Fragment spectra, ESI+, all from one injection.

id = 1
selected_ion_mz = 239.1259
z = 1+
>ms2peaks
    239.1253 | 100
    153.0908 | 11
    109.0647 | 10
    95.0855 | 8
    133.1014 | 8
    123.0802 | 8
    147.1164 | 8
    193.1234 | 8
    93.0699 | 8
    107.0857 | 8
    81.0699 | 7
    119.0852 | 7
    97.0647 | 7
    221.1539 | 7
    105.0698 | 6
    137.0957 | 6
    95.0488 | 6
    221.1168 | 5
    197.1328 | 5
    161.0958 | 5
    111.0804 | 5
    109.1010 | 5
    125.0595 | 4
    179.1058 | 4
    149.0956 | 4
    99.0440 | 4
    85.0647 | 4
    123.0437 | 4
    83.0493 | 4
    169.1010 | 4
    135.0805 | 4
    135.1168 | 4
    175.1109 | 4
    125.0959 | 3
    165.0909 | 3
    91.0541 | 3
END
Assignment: Best ion formula, uncertain: C11H20NaO4+. This ion alone may not settle the call. Elutes at 4.3 min.
Peak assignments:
  239.1253: precursor
  179.1058: C11H15O2+
  165.0909: C10H13O2+
  161.0958: C11H13O+
  153.0908: C9H13O2+
  149.0956: C10H13O+
  147.1164: C11H15+
  137.0957: C9H13O+
  135.1168: C10H15+
  135.0805: C9H11O+
  133.1014: C10H13+
  125.0959: C8H13O+
  125.0595: C7H9O2+
  123.0802: C8H11O+
  123.0437: C7H7O2+
  119.0852: C9H11+
  111.0804: C7H11O+
  109.1010: C8H13+
  109.0647: C7H9O+
  107.0857: C8H11+
  105.0698: C8H9+
  99.0440: C5H7O2+
  97.0647: C6H9O+
  95.0855: C7H11+
  95.0488: C6H7O+
  93.0699: C7H9+
  91.0541: C7H7+
  85.0647: C5H9O+
  83.0493: C5H7O+
  81.0699: C6H9+

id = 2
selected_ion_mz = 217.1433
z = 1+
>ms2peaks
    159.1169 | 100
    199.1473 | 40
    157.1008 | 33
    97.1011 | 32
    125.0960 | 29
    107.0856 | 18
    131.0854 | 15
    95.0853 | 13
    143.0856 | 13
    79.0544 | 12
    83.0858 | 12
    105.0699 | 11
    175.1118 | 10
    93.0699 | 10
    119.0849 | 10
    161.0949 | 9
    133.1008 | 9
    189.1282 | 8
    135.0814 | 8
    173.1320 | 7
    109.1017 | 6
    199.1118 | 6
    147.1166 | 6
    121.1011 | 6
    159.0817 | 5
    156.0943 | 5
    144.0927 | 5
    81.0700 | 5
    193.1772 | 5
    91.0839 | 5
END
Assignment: C11H21O4+; most likely C11H20O4 as [M+H]+. No structure assigned. Elutes at 4.3 min.

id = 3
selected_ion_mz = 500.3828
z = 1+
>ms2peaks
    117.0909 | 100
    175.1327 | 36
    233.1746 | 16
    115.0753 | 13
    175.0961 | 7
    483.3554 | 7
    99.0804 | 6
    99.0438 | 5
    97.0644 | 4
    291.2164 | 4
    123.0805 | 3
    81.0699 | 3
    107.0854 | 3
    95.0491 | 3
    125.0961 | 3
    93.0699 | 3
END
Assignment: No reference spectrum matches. Candidate ion formulas, none certain: C28H51N3NaO3+, score 0.08. By mass alone: 117.0909 C6H13O2+, 115.0753 C6H11O2+, 99.0804 C6H11O+, 99.0438 C5H7O2+. Elutes at 4.4 min.

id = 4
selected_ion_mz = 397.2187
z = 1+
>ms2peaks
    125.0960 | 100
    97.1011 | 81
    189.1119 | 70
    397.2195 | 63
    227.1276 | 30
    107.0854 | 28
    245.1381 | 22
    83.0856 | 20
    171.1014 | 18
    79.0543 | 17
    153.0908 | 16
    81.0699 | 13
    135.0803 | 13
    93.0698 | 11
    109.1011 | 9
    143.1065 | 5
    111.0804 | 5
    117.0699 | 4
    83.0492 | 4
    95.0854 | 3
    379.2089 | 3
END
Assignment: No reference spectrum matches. Candidate ion formulas, none certain: C19H34NaO7+, score 0.22. By mass alone: 171.1014 C9H15O3+, 143.1065 C8H15O2+, 135.0803 C9H11O+, 125.0960 C8H13O+, 109.1011 C8H13+, 107.0854 C8H11+, 97.1011 C7H13+, 93.0698 C7H9+, 83.0856 C6H11+, 81.0699 C6H9+, 79.0543 C6H7+. Elutes at 4.3 min.

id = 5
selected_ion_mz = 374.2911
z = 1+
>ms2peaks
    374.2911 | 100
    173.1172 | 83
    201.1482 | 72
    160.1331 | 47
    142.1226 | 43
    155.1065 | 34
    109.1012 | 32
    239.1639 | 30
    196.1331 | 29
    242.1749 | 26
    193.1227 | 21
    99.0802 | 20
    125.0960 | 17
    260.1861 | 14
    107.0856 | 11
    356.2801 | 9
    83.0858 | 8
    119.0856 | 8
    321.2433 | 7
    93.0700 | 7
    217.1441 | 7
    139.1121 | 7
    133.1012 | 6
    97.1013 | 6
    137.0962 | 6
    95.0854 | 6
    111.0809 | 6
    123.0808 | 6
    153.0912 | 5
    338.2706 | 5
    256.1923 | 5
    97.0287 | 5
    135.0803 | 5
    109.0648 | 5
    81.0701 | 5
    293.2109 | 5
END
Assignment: Best ion formula, uncertain: C20H40NO5+. Elutes at 4.3 min.
Peak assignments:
  374.2911: precursor
  356.2801: C20H38NO4+
  321.2433: C20H33O3+
  293.2109: C18H29O3+
  260.1861: C13H26NO4+
  242.1749: C13H24NO3+
  217.1441: C11H21O4+
  201.1482: C11H21O3+
  196.1331: C11H18NO2+
  193.1227: C12H17O2+
  173.1172: C9H17O3+
  160.1331: C8H18NO2+
  155.1065: C9H15O2+
  153.0912: C9H13O2+
  142.1226: C8H16NO+
  139.1121: C9H15O+
  137.0962: C9H13O+
  135.0803: C9H11O+
  133.1012: C10H13+
  125.0960: C8H13O+
  123.0808: C8H11O+
  119.0856: C9H11+
  111.0809: C7H11O+
  109.1012: C8H13+
  109.0648: C7H9O+
  107.0856: C8H11+
  99.0802: C6H11O+
  97.1013: C7H13+
  97.0287: C5H5O2+
  95.0854: C7H11+
  93.0700: C7H9+
  83.0858: C6H11+
  81.0701: C6H9+

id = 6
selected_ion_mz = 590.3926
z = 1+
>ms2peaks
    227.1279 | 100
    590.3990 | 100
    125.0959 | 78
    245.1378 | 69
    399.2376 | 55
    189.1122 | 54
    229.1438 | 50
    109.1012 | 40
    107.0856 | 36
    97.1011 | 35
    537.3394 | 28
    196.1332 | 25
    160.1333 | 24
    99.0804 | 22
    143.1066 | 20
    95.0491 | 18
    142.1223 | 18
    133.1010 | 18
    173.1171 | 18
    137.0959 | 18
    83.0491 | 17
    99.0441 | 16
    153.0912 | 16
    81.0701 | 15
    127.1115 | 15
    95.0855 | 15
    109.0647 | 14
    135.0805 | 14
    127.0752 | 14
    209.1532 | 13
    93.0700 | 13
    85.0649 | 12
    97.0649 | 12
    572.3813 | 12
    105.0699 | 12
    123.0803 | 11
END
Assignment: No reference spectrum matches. No confident formula. Precursor loses H2O to 572.3813. By mass alone: 173.1171 C9H17O3+, 160.1333 C8H18NO2+, 153.0912 C9H13O2+, 143.1066 C8H15O2+, 142.1223 C8H16NO+, 137.0959 C9H13O+, 135.0805 C9H11O+, 133.1010 C10H13+, 127.1115 C8H15O+, 127.0752 C7H11O2+, 125.0959 C8H13O+, 123.0803 C8H11O+, 109.1012 C8H13+, 109.0647 C7H9O+, 107.0856 C8H11+, 105.0699 C8H9+, 99.0804 C6H11O+, 99.0441 C5H7O2+, 97.1011 C7H13+, 97.0649 C6H9O+, 95.0855 C7H11+, 95.0491 C6H7O+, 93.0700 C7H9+, 85.0649 C5H9O+, 83.0491 C5H7O+, 81.0701 C6H9+. Elutes at 4.3 min.

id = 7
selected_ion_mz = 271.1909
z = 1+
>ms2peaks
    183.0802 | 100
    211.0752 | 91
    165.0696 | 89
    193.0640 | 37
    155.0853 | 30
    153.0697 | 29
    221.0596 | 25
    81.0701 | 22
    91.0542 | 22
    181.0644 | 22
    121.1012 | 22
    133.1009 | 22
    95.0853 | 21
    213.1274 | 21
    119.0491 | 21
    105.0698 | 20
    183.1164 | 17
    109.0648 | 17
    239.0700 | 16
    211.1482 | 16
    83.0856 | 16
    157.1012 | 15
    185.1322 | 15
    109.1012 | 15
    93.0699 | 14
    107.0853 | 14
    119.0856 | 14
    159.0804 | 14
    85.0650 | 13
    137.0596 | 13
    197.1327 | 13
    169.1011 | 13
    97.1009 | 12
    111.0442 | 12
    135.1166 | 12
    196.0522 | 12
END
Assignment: Ion formula C15H27O4+; adduct and structure open. This scan alone may not settle the call. Elutes at 4.4 min.

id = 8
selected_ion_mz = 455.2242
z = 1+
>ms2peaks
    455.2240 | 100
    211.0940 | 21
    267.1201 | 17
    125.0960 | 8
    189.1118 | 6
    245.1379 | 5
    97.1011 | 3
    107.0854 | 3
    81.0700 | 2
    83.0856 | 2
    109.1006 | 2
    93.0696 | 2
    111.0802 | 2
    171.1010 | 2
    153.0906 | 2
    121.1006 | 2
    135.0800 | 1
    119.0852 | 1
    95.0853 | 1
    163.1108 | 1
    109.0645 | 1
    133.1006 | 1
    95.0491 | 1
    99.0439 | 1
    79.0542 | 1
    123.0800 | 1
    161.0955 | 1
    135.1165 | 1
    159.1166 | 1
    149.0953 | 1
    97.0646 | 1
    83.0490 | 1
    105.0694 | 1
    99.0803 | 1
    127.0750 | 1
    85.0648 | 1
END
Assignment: Best ion formula, uncertain: C21H36NaO9+. Elutes at 4.3 min.
Peak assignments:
  455.2240: precursor
  267.1201: C12H20NaO5+
  245.1379: C12H21O5+
  211.0940: C9H16NaO4+
  189.1118: C9H17O4+
  171.1010: C9H15O3+
  163.1108: C11H15O+
  161.0955: C11H13O+
  159.1166: C12H15+
  153.0906: C9H13O2+
  149.0953: C10H13O+
  135.1165: C10H15+
  135.0800: C9H11O+
  133.1006: C10H13+
  127.0750: C7H11O2+
  125.0960: C8H13O+
  123.0800: C8H11O+
  121.1006: C9H13+
  119.0852: C9H11+
  111.0802: C7H11O+
  109.1006: C8H13+
  109.0645: C7H9O+
  107.0854: C8H11+
  105.0694: C8H9+
  99.0803: C6H11O+
  99.0439: C5H7O2+
  97.1011: C7H13+
  97.0646: C6H9O+
  95.0853: C7H11+
  95.0491: C6H7O+
  93.0696: C7H9+
  85.0648: C5H9O+
  83.0856: C6H11+
  83.0490: C5H7O+
  81.0700: C6H9+
  79.0542: C6H7+

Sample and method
Source given for the study: Homo sapiens
Instrument: Q Exactive
Sample: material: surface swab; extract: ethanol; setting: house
Study: Homechem LCMS data
MassIVE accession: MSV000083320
